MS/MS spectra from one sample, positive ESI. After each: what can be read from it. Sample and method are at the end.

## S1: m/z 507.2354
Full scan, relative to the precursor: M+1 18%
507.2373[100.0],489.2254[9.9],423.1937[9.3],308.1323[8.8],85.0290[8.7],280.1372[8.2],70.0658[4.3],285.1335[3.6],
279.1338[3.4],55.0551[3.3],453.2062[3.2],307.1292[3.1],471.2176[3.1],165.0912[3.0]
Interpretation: Precursor loses H2O to 489.2254, 3 H2O to 453.2062. By mass alone: 85.0290 C4H5O2+, 70.0658 C4H8N+, 55.0551 C4H7+. Possible markers: 70.0658 (proline immonium). Tentative formulas, best first: C26H39N2O4S2+ 0.24. It comes off at 566 s.

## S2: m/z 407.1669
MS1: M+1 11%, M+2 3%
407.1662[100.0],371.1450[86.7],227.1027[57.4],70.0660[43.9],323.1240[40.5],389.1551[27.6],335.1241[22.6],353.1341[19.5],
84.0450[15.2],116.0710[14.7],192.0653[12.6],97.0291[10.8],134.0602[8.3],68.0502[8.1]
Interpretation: Ion formula probably C16H27N2O10+. It comes off at 641 s.
Fragment ions: m/z 68.0502 C4H6N+ | m/z 70.0660 C4H8N+ | m/z 84.0450 C4H6NO+ | m/z 97.0291 C5H5O2+ | m/z 116.0710 C5H10NO2+ | m/z 134.0602 C8H8NO+ | m/z 192.0653 C10H10NO3+ | m/z 227.1027 C10H15N2O4+ | m/z 323.1240 C15H19N2O6+ | m/z 335.1241 C16H19N2O6+ | m/z 353.1341 C16H21N2O7+ | m/z 371.1450 C16H23N2O8+ | m/z 389.1551 C16H25N2O9+ | m/z 407.1662 C16H27N2O10+ precursor

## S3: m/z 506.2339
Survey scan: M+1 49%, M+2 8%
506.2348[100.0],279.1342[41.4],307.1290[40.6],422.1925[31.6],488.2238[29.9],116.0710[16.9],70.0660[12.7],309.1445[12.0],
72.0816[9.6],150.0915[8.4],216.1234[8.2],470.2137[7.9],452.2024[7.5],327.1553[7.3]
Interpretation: Precursor loses H2O to 488.2238, 2 H2O to 470.2137, 3 H2O to 452.2024. By mass alone: 116.0710 C5H10NO2+, 72.0816 C4H10N+, 70.0660 C4H8N+. Possible markers: 70.0660 (proline immonium). Tentative formulas, best first: C25H36N3O6S+ 0.08. It comes off at 557 s.

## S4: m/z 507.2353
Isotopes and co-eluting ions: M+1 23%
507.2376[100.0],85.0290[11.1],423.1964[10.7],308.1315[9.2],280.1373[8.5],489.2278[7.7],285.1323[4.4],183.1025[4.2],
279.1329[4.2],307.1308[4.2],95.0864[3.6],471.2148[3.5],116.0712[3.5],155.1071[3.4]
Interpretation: Precursor loses H2O to 489.2278, 2 H2O to 471.2148. By mass alone: 116.0712 C5H10NO2+, 95.0864 C7H11+, 85.0290 C4H5O2+. It comes off at 564 s.

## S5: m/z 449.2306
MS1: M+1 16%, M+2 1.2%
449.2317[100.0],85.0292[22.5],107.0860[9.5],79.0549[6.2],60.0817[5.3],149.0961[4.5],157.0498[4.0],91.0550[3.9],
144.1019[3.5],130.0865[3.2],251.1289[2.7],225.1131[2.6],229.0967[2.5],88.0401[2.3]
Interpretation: By mass alone: 107.0860 C8H11+, 91.0550 C7H7+, 88.0401 C3H6NO2+, 85.0292 C4H5O2+, 79.0549 C6H7+, 60.0817 C3H10N+. Possible markers: 91.0550 (benzyl or tropylium), 85.0292 (the acylcarnitine marker). Tentative formulas, best first: C20H37N2O7S+ 0.10. It comes off at 530 s.

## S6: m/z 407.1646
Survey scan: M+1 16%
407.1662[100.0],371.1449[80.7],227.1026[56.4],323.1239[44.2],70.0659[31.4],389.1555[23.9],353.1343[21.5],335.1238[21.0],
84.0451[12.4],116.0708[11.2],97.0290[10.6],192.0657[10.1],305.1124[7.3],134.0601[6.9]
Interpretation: Ion formula probably C16H27N2O10+. It comes off at 640 s.
Fragment ions: m/z 70.0659 C4H8N+ | m/z 84.0451 C4H6NO+ | m/z 97.0290 C5H5O2+ | m/z 116.0708 C5H10NO2+ | m/z 134.0601 C8H8NO+ | m/z 192.0657 C10H10NO3+ | m/z 227.1026 C10H15N2O4+ | m/z 305.1124 C15H17N2O5+ | m/z 323.1239 C15H19N2O6+ | m/z 335.1238 C16H19N2O6+ | m/z 353.1343 C16H21N2O7+ | m/z 371.1449 C16H23N2O8+ | m/z 389.1555 C16H25N2O9+ | m/z 407.1662 C16H27N2O10+ precursor

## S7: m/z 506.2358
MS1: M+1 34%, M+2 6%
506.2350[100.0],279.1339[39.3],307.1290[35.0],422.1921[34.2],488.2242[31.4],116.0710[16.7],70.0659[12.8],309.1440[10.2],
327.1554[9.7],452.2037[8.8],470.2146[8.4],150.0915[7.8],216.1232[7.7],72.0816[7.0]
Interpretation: Precursor loses H2O to 488.2242, 2 H2O to 470.2146, 3 H2O to 452.2037. By mass alone: 116.0710 C5H10NO2+, 72.0816 C4H10N+, 70.0659 C4H8N+. Possible markers: 70.0659 (proline immonium). Tentative formulas, best first: C21H36N3O11+ 0.34. It comes off at 554 s.

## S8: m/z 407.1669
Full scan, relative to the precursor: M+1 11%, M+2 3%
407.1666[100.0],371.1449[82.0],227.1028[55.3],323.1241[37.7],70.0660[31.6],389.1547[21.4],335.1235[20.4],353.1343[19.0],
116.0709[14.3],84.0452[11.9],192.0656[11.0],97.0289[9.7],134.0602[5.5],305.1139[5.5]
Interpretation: Ion formula probably C16H27N2O10+. It comes off at 641 s.
Fragment ions: m/z 70.0660 C4H8N+ | m/z 84.0452 C4H6NO+ | m/z 97.0289 C5H5O2+ | m/z 116.0709 C5H10NO2+ | m/z 134.0602 C8H8NO+ | m/z 192.0656 C10H10NO3+ | m/z 227.1028 C10H15N2O4+ | m/z 305.1139 C15H17N2O5+ | m/z 323.1241 C15H19N2O6+ | m/z 335.1235 C16H19N2O6+ | m/z 353.1343 C16H21N2O7+ | m/z 371.1449 C16H23N2O8+ | m/z 389.1547 C16H25N2O9+ | m/z 407.1666 C16H27N2O10+ precursor

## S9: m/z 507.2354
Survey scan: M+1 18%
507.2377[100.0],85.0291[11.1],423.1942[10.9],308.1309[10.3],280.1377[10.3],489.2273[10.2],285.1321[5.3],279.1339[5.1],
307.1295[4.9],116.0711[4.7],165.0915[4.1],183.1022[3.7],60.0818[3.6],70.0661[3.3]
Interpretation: Precursor loses H2O to 489.2273. By mass alone: 116.0711 C5H10NO2+, 85.0291 C4H5O2+, 70.0661 C4H8N+, 60.0818 C3H10N+. Possible markers: 85.0291 (the acylcarnitine marker), 70.0661 (proline immonium). Tentative formulas, best first: C26H39N2O4S2+ 0.23. It comes off at 565 s.

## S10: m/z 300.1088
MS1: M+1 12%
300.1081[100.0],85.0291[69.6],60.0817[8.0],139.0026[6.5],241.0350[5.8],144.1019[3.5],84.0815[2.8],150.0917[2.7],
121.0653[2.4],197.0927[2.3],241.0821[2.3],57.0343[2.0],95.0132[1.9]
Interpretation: Likely formula C13H17NO7 ([M+H]+, ion C13H18NO7+). It comes off at 582 s.
Fragment ions: m/z 60.0817 C3H10N+ | m/z 84.0815 C5H10N+ | m/z 85.0291 C4H5O2+ | m/z 144.1019 C7H14NO2+ | m/z 241.0350 C10H9O7+ | m/z 300.1081 C13H18NO7+ precursor

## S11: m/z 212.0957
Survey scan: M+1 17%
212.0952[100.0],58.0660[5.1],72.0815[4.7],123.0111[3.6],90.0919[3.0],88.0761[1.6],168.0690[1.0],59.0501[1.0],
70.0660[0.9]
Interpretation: Composition C7H18NO4S+; not identified further. It comes off at 599 s.
Fragment ions: m/z 58.0660 C3H8N+ | m/z 59.0501 C3H7O+ | m/z 70.0660 C4H8N+ | m/z 72.0815 C4H10N+ | m/z 88.0761 C4H10NO+ | m/z 90.0919 C4H12NO+ | m/z 123.0111 C3H7O3S+ | m/z 168.0690 C5H14NO3S+ | m/z 212.0952 C7H18NO4S+ precursor
Structure candidates for C7H17NO4S [M+H]+, most likely first: C[N+](C)(CCO)CCCS(=O)(=O)[O-] 0.30 | other 0.70

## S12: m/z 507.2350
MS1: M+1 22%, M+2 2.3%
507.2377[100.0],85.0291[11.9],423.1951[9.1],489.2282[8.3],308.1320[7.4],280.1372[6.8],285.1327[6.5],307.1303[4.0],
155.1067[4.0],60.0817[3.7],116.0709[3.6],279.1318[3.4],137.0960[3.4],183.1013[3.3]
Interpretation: By mass alone: 116.0709 C5H10NO2+, 85.0291 C4H5O2+, 60.0817 C3H10N+. Possible markers: 85.0291 (the acylcarnitine marker). Tentative formulas, best first: C26H39N2O4S2+ 0.27. It comes off at 559 s.

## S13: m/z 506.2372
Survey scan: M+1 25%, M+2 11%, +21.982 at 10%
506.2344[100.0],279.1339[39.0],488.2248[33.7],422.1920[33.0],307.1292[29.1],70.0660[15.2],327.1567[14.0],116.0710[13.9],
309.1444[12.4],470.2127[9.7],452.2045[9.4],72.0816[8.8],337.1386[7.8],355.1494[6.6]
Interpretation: Precursor loses 3 H2O to 452.2045. By mass alone: 116.0710 C5H10NO2+, 72.0816 C4H10N+, 70.0660 C4H8N+. Possible markers: 70.0660 (proline immonium). Tentative formulas, best first: C21H36N3O11+ 0.09. It comes off at 551 s.

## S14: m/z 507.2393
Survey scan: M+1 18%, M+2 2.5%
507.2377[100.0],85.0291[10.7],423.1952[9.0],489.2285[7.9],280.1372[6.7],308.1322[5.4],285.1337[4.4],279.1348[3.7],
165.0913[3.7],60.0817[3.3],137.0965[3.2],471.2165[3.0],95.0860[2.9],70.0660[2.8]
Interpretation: Precursor loses H2O to 489.2285, 2 H2O to 471.2165. By mass alone: 95.0860 C7H11+, 85.0291 C4H5O2+, 70.0660 C4H8N+, 60.0817 C3H10N+. Possible markers: 85.0291 (the acylcarnitine marker), 70.0660 (proline immonium). It comes off at 561 s.

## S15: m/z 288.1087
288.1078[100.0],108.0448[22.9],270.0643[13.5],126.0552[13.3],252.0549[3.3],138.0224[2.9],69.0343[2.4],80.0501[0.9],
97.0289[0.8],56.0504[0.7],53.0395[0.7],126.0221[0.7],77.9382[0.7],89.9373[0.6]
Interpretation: Ion formula probably C12H18NO7+. The spectrum may be mixed. It comes off at 674 s.
Fragment ions: m/z 69.0343 C4H5O+ | m/z 108.0448 C6H6NO+ | m/z 126.0552 C6H8NO2+ | m/z 288.1078 C12H18NO7+ precursor
Structure candidates for C12H17NO7 [M+H]+, most likely first: CC1=NC=CC(=O)C1OC1OC(CO)C(O)C(O)C1O 0.10 | O=C(O)C1=CC=CN(C2OC(CO)C(O)C(O)C2O)C1 0.03 | other 0.87

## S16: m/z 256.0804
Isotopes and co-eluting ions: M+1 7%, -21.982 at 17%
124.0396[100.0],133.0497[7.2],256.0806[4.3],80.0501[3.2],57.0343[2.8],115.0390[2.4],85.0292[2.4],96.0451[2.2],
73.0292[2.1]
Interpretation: Likely ribosylnicotinic acid, O=C([O-])c1ccc[n+](C2OC(CO)C(O)C2O)c1 (C11H14NO6, [M]+). It comes off at 604 s.
Fragment ions: m/z 124.0396 C6H6NO2+ | m/z 133.0497 C5H9O4+ | m/z 256.0806 C11H14NO6+ precursor
Structure candidates for C11H13NO6 [M]+, most likely first: ribosylnicotinic acid, O=C([O-])c1ccc[n+](C2OC(CO)C(O)C2O)c1 0.83 | other 0.17

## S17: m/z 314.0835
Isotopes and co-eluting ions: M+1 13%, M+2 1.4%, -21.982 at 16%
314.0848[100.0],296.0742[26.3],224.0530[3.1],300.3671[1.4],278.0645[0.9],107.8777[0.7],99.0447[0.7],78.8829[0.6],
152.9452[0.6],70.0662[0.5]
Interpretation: Tentatively N-Fructosyl pyroglutamate, O=C(O)C1CCC(=O)N1CC1(O)OC(CO)C(O)C1O or a related isomer (C11H17NO8, [M+Na]+). It comes off at 577 s.
Fragment ions: m/z 224.0530 C8H11NNaO5+ | m/z 296.0742 C11H15NNaO7+ | m/z 314.0848 C11H17NNaO8+ precursor
Structure candidates for C11H17NO8 [M+Na]+, most likely first: N-Fructosyl pyroglutamate, O=C(O)C1CCC(=O)N1CC1(O)OC(CO)C(O)C1O 0.18 | O=C(O)C1CCC(=O)N1CC1(O)OCC(O)C(O)C1O 0.09 | other 0.73

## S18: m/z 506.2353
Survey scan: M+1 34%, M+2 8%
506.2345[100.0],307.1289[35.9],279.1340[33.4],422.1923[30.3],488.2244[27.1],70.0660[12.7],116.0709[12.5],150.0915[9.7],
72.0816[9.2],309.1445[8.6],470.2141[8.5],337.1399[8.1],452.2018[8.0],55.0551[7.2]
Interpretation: Precursor loses H2O to 488.2244, 2 H2O to 470.2141, 3 H2O to 452.2018. By mass alone: 116.0709 C5H10NO2+, 72.0816 C4H10N+, 70.0660 C4H8N+, 55.0551 C4H7+. Possible markers: 70.0660 (proline immonium). Tentative formulas, best first: C21H36N3O11+ 0.31. It comes off at 562 s.

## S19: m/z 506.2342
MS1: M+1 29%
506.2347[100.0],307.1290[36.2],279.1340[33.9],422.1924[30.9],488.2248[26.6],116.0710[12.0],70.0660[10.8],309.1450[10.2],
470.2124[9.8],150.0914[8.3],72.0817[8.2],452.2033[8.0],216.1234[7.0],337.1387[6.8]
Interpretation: Precursor loses H2O to 488.2248, 2 H2O to 470.2124, 3 H2O to 452.2033. By mass alone: 116.0710 C5H10NO2+, 72.0817 C4H10N+, 70.0660 C4H8N+. Possible markers: 70.0660 (proline immonium). It comes off at 564 s.

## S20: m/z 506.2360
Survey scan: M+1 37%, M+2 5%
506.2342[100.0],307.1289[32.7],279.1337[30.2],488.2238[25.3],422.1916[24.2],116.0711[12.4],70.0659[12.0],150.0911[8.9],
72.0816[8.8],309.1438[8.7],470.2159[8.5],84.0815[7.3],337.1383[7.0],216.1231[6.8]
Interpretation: Precursor loses H2O to 488.2238, 2 H2O to 470.2159. By mass alone: 116.0711 C5H10NO2+, 84.0815 C5H10N+, 72.0816 C4H10N+, 70.0659 C4H8N+. Possible markers: 84.0815 (lysine or pipecolate immonium), 70.0659 (proline immonium). It comes off at 569 s.

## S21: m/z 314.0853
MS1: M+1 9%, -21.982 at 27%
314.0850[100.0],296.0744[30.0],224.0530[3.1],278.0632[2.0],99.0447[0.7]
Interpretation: Tentatively N-Fructosyl pyroglutamate, O=C(O)C1CCC(=O)N1CC1(O)OC(CO)C(O)C1O or a related isomer (C11H17NO8, [M+Na]+). It comes off at 582 s.
Fragment ions: m/z 224.0530 C8H11NNaO5+ | m/z 296.0744 C11H15NNaO7+ | m/z 314.0850 C11H17NNaO8+ precursor
Structure candidates for C11H17NO8 [M+Na]+, most likely first: N-Fructosyl pyroglutamate, O=C(O)C1CCC(=O)N1CC1(O)OC(CO)C(O)C1O 0.18 | O=C(O)C1CCC(=O)N1CC1(O)OCC(O)C(O)C1O 0.09 | other 0.73

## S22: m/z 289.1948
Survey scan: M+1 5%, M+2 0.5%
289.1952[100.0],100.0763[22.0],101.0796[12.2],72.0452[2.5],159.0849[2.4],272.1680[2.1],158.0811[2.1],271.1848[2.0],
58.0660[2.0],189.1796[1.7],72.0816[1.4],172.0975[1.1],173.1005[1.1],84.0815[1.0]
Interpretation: Tentatively N1-acetyl,N8-succinylspermidine, CC(=O)NCCCNCCCCNC(=O)CCC(=O)O (C13H25N3O4, [M+H]+). What was isolated is the M+1 isotope of that ion. It comes off at 579 s.

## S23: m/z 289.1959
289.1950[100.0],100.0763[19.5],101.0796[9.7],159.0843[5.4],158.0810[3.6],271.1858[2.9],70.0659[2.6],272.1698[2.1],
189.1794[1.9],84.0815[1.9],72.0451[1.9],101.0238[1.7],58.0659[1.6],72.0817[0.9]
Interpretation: Ion formula probably C13H26N3O4+. What was isolated is the M+1 isotope of that ion. The spectrum may be mixed. It comes off at 585 s.

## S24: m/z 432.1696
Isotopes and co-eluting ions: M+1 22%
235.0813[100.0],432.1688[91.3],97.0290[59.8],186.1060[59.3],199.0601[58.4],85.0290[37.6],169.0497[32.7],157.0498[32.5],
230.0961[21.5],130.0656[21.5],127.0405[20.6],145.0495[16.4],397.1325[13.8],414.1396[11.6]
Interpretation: Ion formula probably C15H30NO13+. It comes off at 673 s.
Fragment ions: m/z 85.0290 C4H5O2+ | m/z 97.0290 C5H5O2+ | m/z 145.0495 C6H9O4+ | m/z 157.0498 C7H9O4+ | m/z 169.0497 C8H9O4+ | m/z 199.0601 C9H11O5+ | m/z 235.0813 C9H15O7+ | m/z 397.1325 C15H25O12+ | m/z 432.1688 C15H30NO13+ precursor

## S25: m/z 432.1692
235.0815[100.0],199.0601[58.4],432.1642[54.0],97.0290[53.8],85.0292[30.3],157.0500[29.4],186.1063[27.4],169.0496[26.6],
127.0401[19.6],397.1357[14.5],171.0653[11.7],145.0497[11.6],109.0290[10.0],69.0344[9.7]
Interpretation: By mass alone: 127.0401 C6H7O3+, 109.0290 C6H5O2+, 97.0290 C5H5O2+, 85.0292 C4H5O2+, 69.0344 C4H5O+. The spectrum may be mixed. It comes off at 679 s.

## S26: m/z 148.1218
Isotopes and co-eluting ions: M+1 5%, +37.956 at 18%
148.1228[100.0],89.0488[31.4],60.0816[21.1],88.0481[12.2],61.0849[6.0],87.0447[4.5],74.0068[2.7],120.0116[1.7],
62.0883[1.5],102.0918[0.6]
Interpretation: Precursor loses C3H9N to 89.0488. It comes off at 593 s.

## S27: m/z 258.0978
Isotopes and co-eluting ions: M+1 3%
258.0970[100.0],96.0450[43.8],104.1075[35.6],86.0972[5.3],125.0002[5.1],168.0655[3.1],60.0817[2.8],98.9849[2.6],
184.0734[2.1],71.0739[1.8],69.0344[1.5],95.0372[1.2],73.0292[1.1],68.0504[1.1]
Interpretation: Ion formula probably C11H16NO6+. Another ion of the same compound would help confirm this. It comes off at 631 s.
Fragment ions: m/z 60.0817 C3H10N+ | m/z 86.0972 C5H12N+ | m/z 96.0450 C5H6NO+ | m/z 168.0655 C8H10NO3+ | m/z 258.0970 C11H16NO6+ precursor

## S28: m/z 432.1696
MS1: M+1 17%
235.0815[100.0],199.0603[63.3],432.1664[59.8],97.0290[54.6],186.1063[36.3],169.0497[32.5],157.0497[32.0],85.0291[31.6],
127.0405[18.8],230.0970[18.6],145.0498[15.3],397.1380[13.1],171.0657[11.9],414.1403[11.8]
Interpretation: By mass alone: 97.0290 C5H5O2+, 85.0291 C4H5O2+. It comes off at 676 s.

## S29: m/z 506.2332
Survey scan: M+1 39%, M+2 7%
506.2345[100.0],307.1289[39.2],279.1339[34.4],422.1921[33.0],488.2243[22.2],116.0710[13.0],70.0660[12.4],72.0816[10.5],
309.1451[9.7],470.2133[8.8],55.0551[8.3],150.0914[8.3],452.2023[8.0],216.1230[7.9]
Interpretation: Precursor loses H2O to 488.2243, 2 H2O to 470.2133, 3 H2O to 452.2023. By mass alone: 116.0710 C5H10NO2+, 72.0816 C4H10N+, 70.0660 C4H8N+, 55.0551 C4H7+. Possible markers: 70.0660 (proline immonium). Tentative formulas, best first: C25H36N3O6S+ 0.19. It comes off at 566 s.

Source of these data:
Source: Homo sapiens
Mass spectrometer: Thermo Q Exactive HF hybrid Orbitrap
Time: infancy
Material: feces
Clinical group: peanut allergic
Sample: chromatography: HILIC; SeQuant ZIC-pHILIC (150 x 2.1 mm,5um); allergic infant: Allergic infant
Project: Stool global metabolite levels in peanut allergy (Part 2)
